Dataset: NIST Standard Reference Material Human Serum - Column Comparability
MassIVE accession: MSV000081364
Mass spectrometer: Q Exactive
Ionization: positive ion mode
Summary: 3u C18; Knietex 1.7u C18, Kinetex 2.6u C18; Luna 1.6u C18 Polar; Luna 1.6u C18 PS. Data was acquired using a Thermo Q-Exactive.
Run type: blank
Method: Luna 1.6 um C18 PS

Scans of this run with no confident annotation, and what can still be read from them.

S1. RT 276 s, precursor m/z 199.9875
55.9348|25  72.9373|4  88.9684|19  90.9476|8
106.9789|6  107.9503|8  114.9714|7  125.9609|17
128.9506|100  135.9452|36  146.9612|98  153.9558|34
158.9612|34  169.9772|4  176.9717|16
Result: Reads as inorganic or metal-containing ion.

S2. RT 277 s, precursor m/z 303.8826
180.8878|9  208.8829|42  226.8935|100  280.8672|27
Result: Reads as inorganic or metal-containing ion.

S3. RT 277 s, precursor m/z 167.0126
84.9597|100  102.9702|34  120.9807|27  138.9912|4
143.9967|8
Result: Reads as inorganic or metal-containing ion.

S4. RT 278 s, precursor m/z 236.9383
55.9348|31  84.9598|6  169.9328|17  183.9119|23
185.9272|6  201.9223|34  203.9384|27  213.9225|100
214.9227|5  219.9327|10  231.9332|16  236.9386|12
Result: Reads as inorganic or metal-containing ion.

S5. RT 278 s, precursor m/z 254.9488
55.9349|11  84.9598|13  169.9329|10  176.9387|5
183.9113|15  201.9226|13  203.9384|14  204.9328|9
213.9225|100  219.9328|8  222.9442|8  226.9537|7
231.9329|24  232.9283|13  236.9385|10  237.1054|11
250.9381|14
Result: Reads as inorganic or metal-containing ion.

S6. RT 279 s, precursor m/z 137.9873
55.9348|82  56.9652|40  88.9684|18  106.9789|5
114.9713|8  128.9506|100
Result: Reads as inorganic or metal-containing ion.

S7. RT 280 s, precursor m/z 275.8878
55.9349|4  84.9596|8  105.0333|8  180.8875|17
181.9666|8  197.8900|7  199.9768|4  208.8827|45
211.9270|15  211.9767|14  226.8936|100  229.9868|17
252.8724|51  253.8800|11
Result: Reads as inorganic or metal-containing ion.

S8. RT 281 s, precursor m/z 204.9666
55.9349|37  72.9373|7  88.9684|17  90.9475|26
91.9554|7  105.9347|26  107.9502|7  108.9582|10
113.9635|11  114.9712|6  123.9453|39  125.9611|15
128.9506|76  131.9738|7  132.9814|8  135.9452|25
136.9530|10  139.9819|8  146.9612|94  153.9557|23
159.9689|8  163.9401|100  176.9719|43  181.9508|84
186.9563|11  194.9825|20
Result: Reads as inorganic or metal-containing ion.

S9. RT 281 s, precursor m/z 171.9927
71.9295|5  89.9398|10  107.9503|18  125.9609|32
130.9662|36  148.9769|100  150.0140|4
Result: Reads as inorganic or metal-containing ion.

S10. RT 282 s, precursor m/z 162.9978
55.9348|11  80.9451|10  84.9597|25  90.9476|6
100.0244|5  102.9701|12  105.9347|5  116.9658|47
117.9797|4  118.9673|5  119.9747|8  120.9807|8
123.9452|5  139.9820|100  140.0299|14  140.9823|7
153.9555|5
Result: Reads as inorganic or metal-containing ion.

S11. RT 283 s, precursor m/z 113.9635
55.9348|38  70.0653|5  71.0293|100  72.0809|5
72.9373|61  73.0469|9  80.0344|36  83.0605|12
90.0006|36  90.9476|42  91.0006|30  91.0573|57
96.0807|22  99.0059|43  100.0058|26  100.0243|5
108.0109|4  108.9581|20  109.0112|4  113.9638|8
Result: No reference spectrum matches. Formula: undetermined.

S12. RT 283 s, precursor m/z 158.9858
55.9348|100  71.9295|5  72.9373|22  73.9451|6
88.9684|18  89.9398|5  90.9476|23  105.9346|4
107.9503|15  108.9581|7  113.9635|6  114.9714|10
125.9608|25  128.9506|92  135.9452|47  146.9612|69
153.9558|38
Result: Reads as inorganic or metal-containing ion.

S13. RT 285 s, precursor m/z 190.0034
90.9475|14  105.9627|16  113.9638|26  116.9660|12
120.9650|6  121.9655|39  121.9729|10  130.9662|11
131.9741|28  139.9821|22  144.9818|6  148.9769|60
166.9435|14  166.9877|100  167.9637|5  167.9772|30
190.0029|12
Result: Reads as inorganic or metal-containing ion.

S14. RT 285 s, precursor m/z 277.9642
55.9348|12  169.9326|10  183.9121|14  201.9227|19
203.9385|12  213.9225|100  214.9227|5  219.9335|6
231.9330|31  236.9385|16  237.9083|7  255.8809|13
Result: Reads as inorganic or metal-containing ion.

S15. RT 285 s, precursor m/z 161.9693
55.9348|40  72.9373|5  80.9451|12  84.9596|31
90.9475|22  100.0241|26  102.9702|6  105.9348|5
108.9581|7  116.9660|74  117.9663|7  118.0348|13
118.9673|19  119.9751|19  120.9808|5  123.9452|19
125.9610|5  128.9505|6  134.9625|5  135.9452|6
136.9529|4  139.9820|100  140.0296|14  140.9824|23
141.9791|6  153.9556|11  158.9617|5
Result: Reads as inorganic or metal-containing ion.

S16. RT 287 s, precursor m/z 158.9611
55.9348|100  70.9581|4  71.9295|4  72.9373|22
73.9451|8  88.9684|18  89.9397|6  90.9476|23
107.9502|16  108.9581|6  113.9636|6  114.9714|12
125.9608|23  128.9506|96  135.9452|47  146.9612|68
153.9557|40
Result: Reads as inorganic or metal-containing ion.
